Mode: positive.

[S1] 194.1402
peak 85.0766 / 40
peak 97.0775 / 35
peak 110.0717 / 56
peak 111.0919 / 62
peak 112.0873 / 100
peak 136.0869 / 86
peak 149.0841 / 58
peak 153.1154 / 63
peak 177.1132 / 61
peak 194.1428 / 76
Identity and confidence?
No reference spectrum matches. No confident formula. Low-mass fragments fit 136.0869 C7H10N3+, 112.0873 C5H10N3+, 111.0919 C6H11N2+, 110.0717 C5H8N3+, 85.0766 C4H9N2+. Commonly read as 110.0717 (histidine immonium), though other structures fit. RT 452 s.

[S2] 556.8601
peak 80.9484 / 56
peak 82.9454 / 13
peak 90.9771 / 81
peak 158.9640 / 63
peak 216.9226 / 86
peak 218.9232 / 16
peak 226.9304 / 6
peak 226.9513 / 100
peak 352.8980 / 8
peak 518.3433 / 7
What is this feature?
Reads as inorganic or metal-containing ion. Confidence 0.80. RT 466 s.

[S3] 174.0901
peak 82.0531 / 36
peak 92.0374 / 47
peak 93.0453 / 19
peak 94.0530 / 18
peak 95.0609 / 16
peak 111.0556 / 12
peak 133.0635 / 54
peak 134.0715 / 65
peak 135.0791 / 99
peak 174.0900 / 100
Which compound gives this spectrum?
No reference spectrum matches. No confident formula. Low-mass fragments fit 134.0715 C7H8N3+. RT 408 s.

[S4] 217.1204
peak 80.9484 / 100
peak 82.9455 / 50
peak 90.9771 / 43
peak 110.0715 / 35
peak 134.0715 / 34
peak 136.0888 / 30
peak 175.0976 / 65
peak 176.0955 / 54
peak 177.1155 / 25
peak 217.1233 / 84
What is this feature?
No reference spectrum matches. No confident formula. Low-mass fragments fit 134.0715 C7H8N3+, 110.0715 C5H8N3+. Commonly read as 110.0715 (histidine immonium), though other structures fit. RT 462 s.

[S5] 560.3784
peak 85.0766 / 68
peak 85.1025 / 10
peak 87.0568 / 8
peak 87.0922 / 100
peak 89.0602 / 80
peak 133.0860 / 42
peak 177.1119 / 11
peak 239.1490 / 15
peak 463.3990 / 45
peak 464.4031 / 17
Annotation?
Tentative composition C29H54NO9+. The call may need more than this one scan. Much of the strong signal is not assigned to this ion. RT 391 s.

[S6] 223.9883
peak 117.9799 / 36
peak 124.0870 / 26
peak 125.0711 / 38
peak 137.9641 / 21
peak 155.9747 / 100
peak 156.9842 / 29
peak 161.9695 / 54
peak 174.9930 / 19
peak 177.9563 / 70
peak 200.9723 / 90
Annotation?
Reads as inorganic or metal-containing ion. Confidence 0.80. RT 467 s.

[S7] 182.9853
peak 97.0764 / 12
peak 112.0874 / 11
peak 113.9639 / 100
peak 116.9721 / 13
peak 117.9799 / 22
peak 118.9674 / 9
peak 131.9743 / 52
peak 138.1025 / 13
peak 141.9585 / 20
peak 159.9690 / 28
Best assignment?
Reads as inorganic or metal-containing ion. Confidence 0.80. RT 440 s.

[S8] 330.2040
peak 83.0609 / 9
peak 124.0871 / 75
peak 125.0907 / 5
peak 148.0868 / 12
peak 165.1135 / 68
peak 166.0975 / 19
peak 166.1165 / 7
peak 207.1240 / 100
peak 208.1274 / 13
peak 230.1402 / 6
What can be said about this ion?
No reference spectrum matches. No confident formula. Low-mass fragments fit 166.0975 C8H12N3O+, 165.1135 C8H13N4+, 124.0871 C6H10N3+, 83.0609 C4H7N2+. RT 466 s.

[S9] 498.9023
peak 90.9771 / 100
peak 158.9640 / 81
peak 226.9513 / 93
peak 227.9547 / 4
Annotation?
Reads as salt cluster ion (C7H3O10F6Na6+). Confidence 0.96. RT 465 s.

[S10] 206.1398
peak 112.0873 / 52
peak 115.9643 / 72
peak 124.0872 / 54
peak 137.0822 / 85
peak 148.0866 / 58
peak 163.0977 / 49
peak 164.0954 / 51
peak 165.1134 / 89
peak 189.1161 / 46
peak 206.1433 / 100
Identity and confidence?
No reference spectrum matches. No confident formula. Low-mass fragments fit 165.1134 C8H13N4+, 163.0977 C8H11N4+, 137.0822 C6H9N4+, 124.0872 C6H10N3+, 112.0873 C5H10N3+. RT 462 s.

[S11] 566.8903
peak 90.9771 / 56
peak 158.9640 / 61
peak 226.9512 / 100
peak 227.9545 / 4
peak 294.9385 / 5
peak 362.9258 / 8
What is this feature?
Reads as inorganic or metal-containing ion. Confidence 0.80. RT 466 s.

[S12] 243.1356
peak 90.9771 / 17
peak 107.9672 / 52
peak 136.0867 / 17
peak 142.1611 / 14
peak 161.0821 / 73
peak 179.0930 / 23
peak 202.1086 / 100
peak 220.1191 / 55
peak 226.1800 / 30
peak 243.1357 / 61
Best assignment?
Composition C12H15N6+; not identified further. Another ion of the same compound would help confirm this. RT 451 s.

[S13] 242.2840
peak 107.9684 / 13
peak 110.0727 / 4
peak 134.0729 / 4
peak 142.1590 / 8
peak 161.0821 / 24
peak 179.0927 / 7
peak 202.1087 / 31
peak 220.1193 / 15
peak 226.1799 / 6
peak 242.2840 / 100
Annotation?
Tentative composition C16H36N+. RT 434 s.

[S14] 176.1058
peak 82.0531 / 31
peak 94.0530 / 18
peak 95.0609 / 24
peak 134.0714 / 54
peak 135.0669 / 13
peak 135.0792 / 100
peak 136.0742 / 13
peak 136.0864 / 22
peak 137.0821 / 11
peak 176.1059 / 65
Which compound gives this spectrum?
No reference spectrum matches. No confident formula. Low-mass fragments fit 137.0821 C6H9N4+, 135.0669 C6H7N4+, 134.0714 C7H8N3+. RT 450 s.

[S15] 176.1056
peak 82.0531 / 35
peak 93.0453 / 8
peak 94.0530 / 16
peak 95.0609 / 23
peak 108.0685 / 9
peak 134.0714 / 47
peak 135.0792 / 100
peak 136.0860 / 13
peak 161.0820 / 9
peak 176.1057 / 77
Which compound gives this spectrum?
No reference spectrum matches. No confident formula. Low-mass fragments fit 161.0820 C8H9N4+, 134.0714 C7H8N3+. RT 386 s.

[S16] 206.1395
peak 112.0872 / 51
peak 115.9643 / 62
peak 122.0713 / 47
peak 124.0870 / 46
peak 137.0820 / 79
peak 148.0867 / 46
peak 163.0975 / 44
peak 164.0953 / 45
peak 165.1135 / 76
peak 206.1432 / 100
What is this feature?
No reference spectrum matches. No confident formula. Low-mass fragments fit 165.1135 C8H13N4+, 148.0867 C8H10N3+, 137.0820 C6H9N4+, 124.0870 C6H10N3+, 122.0713 C6H8N3+, 112.0872 C5H10N3+. RT 439 s.

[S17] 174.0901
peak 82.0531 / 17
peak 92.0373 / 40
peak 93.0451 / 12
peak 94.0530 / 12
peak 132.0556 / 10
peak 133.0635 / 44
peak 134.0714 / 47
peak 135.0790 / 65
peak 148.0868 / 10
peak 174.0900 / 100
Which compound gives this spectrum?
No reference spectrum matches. No confident formula. Low-mass fragments fit 134.0714 C7H8N3+, 132.0556 C7H6N3+. RT 444 s.

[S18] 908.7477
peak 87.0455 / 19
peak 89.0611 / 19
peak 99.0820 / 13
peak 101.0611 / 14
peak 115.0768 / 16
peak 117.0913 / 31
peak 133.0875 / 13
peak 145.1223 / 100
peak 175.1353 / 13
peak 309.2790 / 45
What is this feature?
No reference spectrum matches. No confident formula. Low-mass fragments fit 145.1223 C8H17O2+, 117.0913 C6H13O2+. RT 442 s.

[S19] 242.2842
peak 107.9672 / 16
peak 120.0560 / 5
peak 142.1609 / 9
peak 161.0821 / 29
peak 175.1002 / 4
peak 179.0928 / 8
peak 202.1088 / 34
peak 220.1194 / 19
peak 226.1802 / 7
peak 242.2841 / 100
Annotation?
Tentative composition C16H36N+. RT 456 s.

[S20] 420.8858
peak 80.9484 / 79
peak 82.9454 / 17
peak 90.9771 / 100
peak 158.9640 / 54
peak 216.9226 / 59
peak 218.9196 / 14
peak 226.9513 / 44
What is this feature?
Reads as inorganic or metal-containing ion. Confidence 0.80. RT 466 s.

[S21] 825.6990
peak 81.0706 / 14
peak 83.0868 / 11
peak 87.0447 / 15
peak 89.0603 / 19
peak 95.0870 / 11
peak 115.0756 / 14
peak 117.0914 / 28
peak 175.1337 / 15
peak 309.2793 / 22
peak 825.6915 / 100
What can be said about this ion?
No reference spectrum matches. No confident formula. Low-mass fragments fit 117.0914 C6H13O2+, 115.0756 C6H11O2+, 89.0603 C4H9O2+, 87.0447 C4H7O2+. Commonly read as 89.0603 (polyethylene glycol unit), though other structures fit. RT 462 s.

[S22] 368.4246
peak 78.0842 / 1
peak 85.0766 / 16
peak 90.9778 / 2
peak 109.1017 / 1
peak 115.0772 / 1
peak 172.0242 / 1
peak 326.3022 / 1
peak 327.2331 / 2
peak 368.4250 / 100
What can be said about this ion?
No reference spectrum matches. No confident formula. Low-mass fragments fit 109.1017 C8H13+, 85.0766 C4H9N2+. RT 430 s.

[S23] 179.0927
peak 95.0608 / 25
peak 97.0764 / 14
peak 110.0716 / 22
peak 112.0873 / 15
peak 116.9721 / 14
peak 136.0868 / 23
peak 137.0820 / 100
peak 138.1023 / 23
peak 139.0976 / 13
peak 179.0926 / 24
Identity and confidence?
C8H11N4O+; most likely C8H10N4O as [M+H]+. No structure assigned. Confidence 0.83. RT 445 s.
Peak assignments: 179.0926 precursor; 137.0820 C6H9N4+ (loss of C2H2O); 136.0868 C7H10N3+ (loss of HNCO); 112.0873 C5H10N3+ (loss of C3HNO); 110.0716 C5H8N3+ (loss of C3H3NO); 97.0764 C5H9N2+ (loss of C3H2N2O); 95.0608 C5H7N2+ (loss of C3H4N2O)

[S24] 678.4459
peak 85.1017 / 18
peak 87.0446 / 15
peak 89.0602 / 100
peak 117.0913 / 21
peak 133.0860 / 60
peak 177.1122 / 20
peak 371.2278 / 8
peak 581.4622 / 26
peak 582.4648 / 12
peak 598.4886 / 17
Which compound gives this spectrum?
C31H68NO12S+; most likely C31H64O12S as [M+NH4]+. No structure assigned. Confidence 0.78. RT 380 s.
Peak assignments: 581.4622 C31H65O9+ (loss of H3NO3S); 371.2278 C16H35O9+; 117.0913 C6H13O2+; 89.0602 C4H9O2+; 87.0446 C4H7O2+; 85.1017 C6H13+
Candidates for C31H64O12S [M+NH4]+, with the chance of each: CCCCCCCCCCCCCCCOCCOCCOCCOCCOCCOCCOCCOCCOS(=O)(=O)O (in silico): 0.17; other: 0.83

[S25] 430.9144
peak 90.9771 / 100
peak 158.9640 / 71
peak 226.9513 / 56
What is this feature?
Reads as salt cluster ion (C6H6O12Na7+). Confidence 0.84. RT 465 s.

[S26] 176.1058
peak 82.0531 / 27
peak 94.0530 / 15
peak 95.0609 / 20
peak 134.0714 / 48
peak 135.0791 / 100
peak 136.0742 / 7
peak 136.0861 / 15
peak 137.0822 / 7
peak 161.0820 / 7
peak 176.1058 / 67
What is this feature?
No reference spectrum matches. No confident formula. Low-mass fragments fit 161.0820 C8H9N4+, 137.0822 C6H9N4+, 134.0714 C7H8N3+. RT 408 s.

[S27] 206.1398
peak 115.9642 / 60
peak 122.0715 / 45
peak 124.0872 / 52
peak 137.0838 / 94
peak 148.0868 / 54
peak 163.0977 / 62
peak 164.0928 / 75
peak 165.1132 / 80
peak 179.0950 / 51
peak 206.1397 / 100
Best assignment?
Tentative composition C10H16N5+. Confidence 0.68. RT 405 s.
Peak assignments: 206.1397 precursor; 165.1132 C8H13N4+ (loss of C2H3N); 164.0928 C7H10N5+ (loss of C3H6); 163.0977 C8H11N4+ (loss of C2H5N); 148.0868 C8H10N3+ (loss of C2H6N2); 124.0872 C6H10N3+ (loss of C4H6N2); 122.0715 C6H8N3+ (loss of C4H8N2)

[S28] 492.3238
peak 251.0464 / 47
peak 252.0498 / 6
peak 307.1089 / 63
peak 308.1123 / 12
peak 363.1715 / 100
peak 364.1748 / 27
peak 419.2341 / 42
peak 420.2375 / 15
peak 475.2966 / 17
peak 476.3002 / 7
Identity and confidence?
Tentatively bis(2,4-ditert-butylphenyl) hydrogen phosphate, CC(C)(C)c1ccc(OP(=O)(O)Oc2ccc(C(C)(C)C)cc2C(C)(C)C)c(C(C)(C)C)c1 (C28H43O4P, [M+NH4]+). Likely class: Organic phosphoric acids and derivatives. Confidence 0.64. RT 385 s.
Peak assignments: 475.2966 C28H44O4P+ (loss of NH3); 419.2341 C24H36O4P+ (loss of C4H11N); 363.1715 C20H28O4P+; 307.1089 C16H20O4P+; 251.0464 C12H12O4P+
Candidates for C28H43O4P [M+NH4]+, with the chance of each: bis(2,4-ditert-butylphenyl) hydrogen phosphate, CC(C)(C)c1ccc(OP(=O)(O)Oc2ccc(C(C)(C)C)cc2C(C)(C)C)c(C(C)(C)C)c1: 0.64; bis(2,6-ditert-butylphenyl) hydrogen phosphate, CC(C)(C)c1cccc(C(C)(C)C)c1OP(=O)(O)Oc1c(C(C)(C)C)cccc1C(C)(C)C: 0.04; bis(3,5-ditert-butylphenyl) hydrogen phosphate, CC(C)(C)c1cc(OP(=O)(O)Oc2cc(C(C)(C)C)cc(C(C)(C)C)c2)cc(C(C)(C)C)c1: 0.03; other: 0.29

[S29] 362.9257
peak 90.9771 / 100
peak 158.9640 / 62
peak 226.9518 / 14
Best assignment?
Reads as salt cluster ion (C5H5O10Na6+). Confidence 0.94. RT 446 s.

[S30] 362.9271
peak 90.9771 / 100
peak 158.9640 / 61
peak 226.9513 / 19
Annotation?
Reads as salt cluster ion (C5H5O10Na6+). Confidence 0.94. RT 466 s.

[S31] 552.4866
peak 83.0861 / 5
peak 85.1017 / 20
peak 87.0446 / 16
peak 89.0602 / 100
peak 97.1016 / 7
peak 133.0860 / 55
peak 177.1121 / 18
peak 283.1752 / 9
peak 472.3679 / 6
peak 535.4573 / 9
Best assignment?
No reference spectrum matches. No confident formula. Low-mass fragments fit 97.1016 C7H13+, 89.0602 C4H9O2+, 87.0446 C4H7O2+, 85.1017 C6H13+, 83.0861 C6H11+. Commonly read as 89.0602 (polyethylene glycol unit), though other structures fit. RT 380 s.

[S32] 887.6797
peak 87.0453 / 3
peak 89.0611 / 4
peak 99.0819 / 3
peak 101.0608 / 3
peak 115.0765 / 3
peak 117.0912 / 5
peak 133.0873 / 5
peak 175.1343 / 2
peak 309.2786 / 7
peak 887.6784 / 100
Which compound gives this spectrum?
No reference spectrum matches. No confident formula. Low-mass fragments fit 117.0912 C6H13O2+. RT 439 s.

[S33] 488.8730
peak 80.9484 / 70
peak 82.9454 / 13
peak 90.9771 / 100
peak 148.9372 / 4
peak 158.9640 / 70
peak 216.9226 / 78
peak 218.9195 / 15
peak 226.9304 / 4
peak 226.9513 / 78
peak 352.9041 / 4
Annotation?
Reads as inorganic or metal-containing ion. Confidence 0.80. RT 466 s.

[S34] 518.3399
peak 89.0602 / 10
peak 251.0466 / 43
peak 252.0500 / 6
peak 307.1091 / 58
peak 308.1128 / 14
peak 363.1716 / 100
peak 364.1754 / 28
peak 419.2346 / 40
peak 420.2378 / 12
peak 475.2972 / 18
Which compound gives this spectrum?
Tentative composition C30H49NO4P+. Confidence 0.70. RT 390 s.
Peak assignments: 475.2972 C28H44O4P+ (loss of C2H5N); 419.2346 C24H36O4P+ (loss of C6H13N); 363.1716 C20H28O4P+; 307.1091 C16H20O4P+; 251.0466 C12H12O4P+

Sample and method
Listed for the study as a whole: Homo sapiens, environmental samples
Acquired on: Orbitrap (Q-Exactive)
Study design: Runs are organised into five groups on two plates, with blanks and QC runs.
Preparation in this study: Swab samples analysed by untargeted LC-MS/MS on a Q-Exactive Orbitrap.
Material: swab
